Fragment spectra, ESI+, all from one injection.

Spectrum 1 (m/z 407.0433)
1) [117.0398, 32]
2) [119.0191, 25]
3) [127.0239, 37] (C2H7O6+)
4) [145.0346, 100]
5) [185.0656, 19] (C5H13O7+)
6) [195.0497, 35] (C6H11O7+)
7) [211.0457, 16] (C6H11O8+)
8) [215.0168, 77] (C6H8NaO7+)
9) [239.0400, 17] (C7H11O9+)
10) [301.0415, 19]
-> The ion is C12H16NaO14+. Class: Carboxylic acids and derivatives. This ion alone may not settle the call.

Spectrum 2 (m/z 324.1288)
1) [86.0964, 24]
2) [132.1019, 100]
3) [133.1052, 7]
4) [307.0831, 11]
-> Formula candidates: C12H22NO9+, score 0.52. Under C12H22NO9+: main product ions: 132.1019 C6H14NO2+, 86.0964 C5H12N+.

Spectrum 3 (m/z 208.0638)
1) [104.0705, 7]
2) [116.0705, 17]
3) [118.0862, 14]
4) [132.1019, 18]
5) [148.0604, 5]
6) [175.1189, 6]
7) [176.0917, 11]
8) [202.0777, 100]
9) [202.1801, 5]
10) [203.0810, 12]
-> The ion is C7H14NO4S+. This scan alone may not settle the call. Much of the strong signal is not assigned to this ion.

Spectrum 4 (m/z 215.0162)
1) [169.0113, 1] (C5H6NaO5+ loss of CH2O2)
2) [197.0053, 1] (C6H6NaO6+ loss of H2O)
3) [215.0164, 100] (C6H8NaO7+ (precursor))
-> Tentatively Citric acid, O=C(O)CC(O)(CC(=O)O)C(=O)O (C6H8O7, [M+Na]+).
Ranked candidates for C6H8O7 [M+Na]+: Citric acid, O=C(O)CC(O)(CC(=O)O)C(=O)O, p=66%; 2-(dioxiran-3-ylmethyl)-2-hydroxybutanedioic acid, O=C(O)CC(O)(CC1OO1)C(=O)O, p=5%; none of these, p=29%

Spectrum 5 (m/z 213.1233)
1) [70.0652, 82] (C4H8N+)
2) [84.0808, 12] (C5H10N+)
3) [116.0707, 22] (C5H10NO2+ loss of C5H7NO)
4) [213.1236, 100] (C10H17N2O3+ (precursor))
-> [M+H]+ of C10H16N2O3; probably Pro-Pro, O=C(O)C1CCCN1C(=O)C1CCCN1 or a near isomer. Class: Carboxylic acids and derivatives.
Ranked candidates for C10H16N2O3 [M+H]+: Pro-Pro, O=C(O)C1CCCN1C(=O)C1CCCN1, p=74%; none of these, p=26%

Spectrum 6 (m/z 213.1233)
1) [70.0652, 78] (C4H8N+)
2) [116.0707, 20] (C5H10NO2+ loss of C5H7NO)
3) [213.1236, 100] (C10H17N2O3+ (precursor))
-> Tentatively Pro-Pro, O=C(O)C1CCCN1C(=O)C1CCCN1 or a related isomer (C10H16N2O3, [M+H]+). Class: Carboxylic acids and derivatives.
Ranked candidates for C10H16N2O3 [M+H]+: Pro-Pro, O=C(O)C1CCCN1C(=O)C1CCCN1, p=68%; none of these, p=32%

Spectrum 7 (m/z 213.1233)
1) [70.0651, 81] (C4H8N+)
2) [116.0706, 23] (C5H10NO2+ loss of C5H7NO)
3) [213.1237, 100] (C10H17N2O3+ (precursor))
-> Tentatively Pro-Pro, O=C(O)C1CCCN1C(=O)C1CCCN1 or a related isomer (C10H16N2O3, [M+H]+). Class: Carboxylic acids and derivatives.
Ranked candidates for C10H16N2O3 [M+H]+: Pro-Pro, O=C(O)C1CCCN1C(=O)C1CCCN1, p=68%; none of these, p=32%

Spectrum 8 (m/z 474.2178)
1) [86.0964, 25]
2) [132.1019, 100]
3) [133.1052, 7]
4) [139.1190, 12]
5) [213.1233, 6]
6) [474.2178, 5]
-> Low-mass fragments fit 132.1019 C6H14NO2+, 86.0964 C5H12N+. Often a marker: 86.0964 (leucine or isoleucine immonium); isomers are possible.

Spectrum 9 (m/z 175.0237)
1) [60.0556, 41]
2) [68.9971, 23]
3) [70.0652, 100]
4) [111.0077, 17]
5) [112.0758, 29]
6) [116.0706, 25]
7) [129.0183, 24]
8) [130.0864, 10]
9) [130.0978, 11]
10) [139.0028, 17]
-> Precursor loses 2 H2O to 139.0028, CH2O2 to 129.0183, CH2O2 + H2O to 111.0077. Low-mass fragments fit 129.0183 C5H5O4+, 111.0077 C5H3O3+.

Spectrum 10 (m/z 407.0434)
1) [215.0167, 100] (C6H8NaO7+)
2) [389.0202, 96]
-> Tentatively Citric acid, O=C(O)CC(O)(CC(=O)O)C(=O)O (C6H8O7, [2M+Na]+). This ion alone may not settle the call.

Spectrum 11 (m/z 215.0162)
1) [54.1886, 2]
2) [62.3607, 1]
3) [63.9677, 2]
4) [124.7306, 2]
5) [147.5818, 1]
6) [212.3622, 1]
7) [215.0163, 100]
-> The ion is C6H8NaO7+. This scan alone may not settle the call.

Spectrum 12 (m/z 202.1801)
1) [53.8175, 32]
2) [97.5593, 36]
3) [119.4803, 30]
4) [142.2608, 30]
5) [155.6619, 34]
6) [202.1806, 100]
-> The ion is C11H24NO2+. This scan alone may not settle the call.

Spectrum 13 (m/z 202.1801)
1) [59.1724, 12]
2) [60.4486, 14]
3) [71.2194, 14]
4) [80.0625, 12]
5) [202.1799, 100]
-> The ion is C11H24NO2+. This scan alone may not settle the call.

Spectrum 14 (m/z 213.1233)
1) [70.0652, 78] (C4H8N+)
2) [116.0707, 22] (C5H10NO2+ loss of C5H7NO)
3) [213.1236, 100] (C10H17N2O3+ (precursor))
-> Tentatively Pro-Pro, O=C(O)C1CCCN1C(=O)C1CCCN1 or a related isomer (C10H16N2O3, [M+H]+). Class: Carboxylic acids and derivatives.
Ranked candidates for C10H16N2O3 [M+H]+: Pro-Pro, O=C(O)C1CCCN1C(=O)C1CCCN1, p=68%; none of these, p=32%

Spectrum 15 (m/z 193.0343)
1) [56.0495, 26]
2) [129.0183, 100] (C5H5O4+ loss of CH2O2 + H2O)
3) [136.0619, 53]
4) [139.0026, 39]
5) [147.0290, 38] (C5H7O5+ loss of CH2O2)
6) [157.0132, 39] (C6H5O5+ loss of 2 H2O)
7) [170.0654, 95]
8) [175.0238, 25] (C6H7O6+ loss of H2O)
-> Tentatively Citric acid, O=C(O)CC(O)(CC(=O)O)C(=O)O (C6H8O7, [M+H]+). Class: Carboxylic acids and derivatives.
Ranked candidates for C6H8O7 [M+H]+: Citric acid, O=C(O)CC(O)(CC(=O)O)C(=O)O, p=66%; 2-[(3R)-3,5,5-trihydroxy-2-oxooxolan-3-yl]acetic acid, O=C(O)CC1(O)CC(O)(O)OC1=O, p=6%; 1-hydroxypropane-1,1,3-tricarboxylic acid, O=C(O)CCC(O)(C(=O)O)C(=O)O, p=4%; none of these, p=24%

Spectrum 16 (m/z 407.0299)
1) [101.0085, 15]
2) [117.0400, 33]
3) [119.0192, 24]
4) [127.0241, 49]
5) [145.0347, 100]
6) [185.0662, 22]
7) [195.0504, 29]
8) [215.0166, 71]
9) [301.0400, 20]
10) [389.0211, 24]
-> Formula candidates: C18H10F3N2O4S+, score 0.83. Top candidate: [M+H]+ of C18H9F3N2O4S.

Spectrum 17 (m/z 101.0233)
1) [55.0179, 77] (C3H3O+ loss of CH2O2)
2) [73.0284, 100] (C3H5O2+ loss of CO)
3) [101.0233, 59] (C4H5O3+ (precursor))
-> The ion is C4H5O3+.
Ranked candidates: Succinic acid, O=C(O)CCC(=O)O as [M+H-H2O]+, p=30%; Succinic anhydride, O=C1CCC(=O)O1 as [M+H]+, p=6%; none of these, p=64%

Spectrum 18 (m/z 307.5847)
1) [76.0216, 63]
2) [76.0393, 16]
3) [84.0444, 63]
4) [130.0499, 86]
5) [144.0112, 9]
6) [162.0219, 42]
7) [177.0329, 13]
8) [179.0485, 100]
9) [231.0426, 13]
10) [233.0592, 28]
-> Low-mass fragments fit 84.0444 C4H6NO+, 76.0393 C2H6NO2+. Often a marker: 84.0444 (glutamate or glutamine fragment); isomers are possible.

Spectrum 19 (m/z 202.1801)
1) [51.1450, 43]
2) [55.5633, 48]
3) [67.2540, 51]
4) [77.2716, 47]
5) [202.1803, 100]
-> The ion is C11H24NO2+. This scan alone may not settle the call.

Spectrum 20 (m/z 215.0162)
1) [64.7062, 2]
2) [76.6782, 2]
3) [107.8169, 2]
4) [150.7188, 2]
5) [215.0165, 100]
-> The ion is C6H8NaO7+. This scan alone may not settle the call.

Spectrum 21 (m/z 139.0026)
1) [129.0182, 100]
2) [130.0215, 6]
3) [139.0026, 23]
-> The ion is C6H3O4+. This ion alone may not settle the call. Much of the strong signal is not assigned to this ion.

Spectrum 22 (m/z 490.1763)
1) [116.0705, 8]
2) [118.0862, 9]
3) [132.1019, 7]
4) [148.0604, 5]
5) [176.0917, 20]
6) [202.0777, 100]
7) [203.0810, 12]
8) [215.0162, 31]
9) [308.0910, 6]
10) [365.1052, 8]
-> Low-mass fragments fit 132.1019 C6H14NO2+, 118.0862 C5H12NO2+, 116.0705 C5H10NO2+.

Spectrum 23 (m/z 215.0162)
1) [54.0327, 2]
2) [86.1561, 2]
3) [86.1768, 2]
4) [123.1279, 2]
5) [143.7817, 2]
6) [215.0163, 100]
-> The ion is C6H8NaO7+. This scan alone may not settle the call.

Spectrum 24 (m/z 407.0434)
1) [215.0165, 100] (C6H8NaO7+)
2) [389.0204, 72]
-> Tentatively Citric acid, O=C(O)CC(O)(CC(=O)O)C(=O)O (C6H8O7, [2M+Na]+). Class: Carboxylic acids and derivatives. This ion alone may not settle the call.

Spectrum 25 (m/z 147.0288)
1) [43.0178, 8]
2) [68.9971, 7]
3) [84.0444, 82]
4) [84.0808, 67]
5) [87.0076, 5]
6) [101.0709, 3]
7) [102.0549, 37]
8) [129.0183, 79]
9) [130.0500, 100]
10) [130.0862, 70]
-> Precursor loses H2O to 129.0183. Low-mass fragments fit 129.0183 C5H5O4+, 84.0444 C4H6NO+, 43.0178 C2H3O+. Often a marker: 84.0444 (glutamate or glutamine fragment); isomers are possible.

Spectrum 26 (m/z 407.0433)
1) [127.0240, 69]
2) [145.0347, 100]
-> The ion is C12H16NaO14+. This ion alone may not settle the call.

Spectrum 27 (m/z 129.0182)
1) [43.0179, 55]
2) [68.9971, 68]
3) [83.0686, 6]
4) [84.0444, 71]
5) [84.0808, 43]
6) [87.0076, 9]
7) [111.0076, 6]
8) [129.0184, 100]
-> Precursor loses C2H2O to 87.0076, C2H4O2 to 68.9971, C3H2O3 to 43.0179. Low-mass fragments fit 111.0076 C5H3O3+, 87.0076 C3H3O3+, 43.0179 C2H3O+.

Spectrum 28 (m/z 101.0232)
1) [45.0335, 8] (C2H5O+ loss of C2O2)
2) [55.0179, 59] (C3H3O+ loss of CH2O2)
3) [73.0285, 91] (C3H5O2+ loss of CO)
4) [86.9928, 7]
5) [101.0234, 100] (C4H5O3+ (precursor))
-> Likely formula C4H4O3 ([M+H]+, ion C4H5O3+).

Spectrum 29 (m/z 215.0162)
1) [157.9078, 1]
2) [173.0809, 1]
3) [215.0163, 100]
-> The ion is C6H8NaO7+. This scan alone may not settle the call.

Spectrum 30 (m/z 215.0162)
1) [142.0923, 1]
2) [197.0062, 1] (C6H6NaO6+ loss of H2O)
3) [215.0164, 100] (C6H8NaO7+ (precursor))
-> Tentatively Citric acid, O=C(O)CC(O)(CC(=O)O)C(=O)O (C6H8O7, [M+Na]+). This scan alone may not settle the call.
Ranked candidates for C6H8O7 [M+Na]+: Citric acid, O=C(O)CC(O)(CC(=O)O)C(=O)O, p=62%; 2-(dioxiran-3-ylmethyl)-2-hydroxybutanedioic acid, O=C(O)CC(O)(CC1OO1)C(=O)O, p=5%; none of these, p=33%
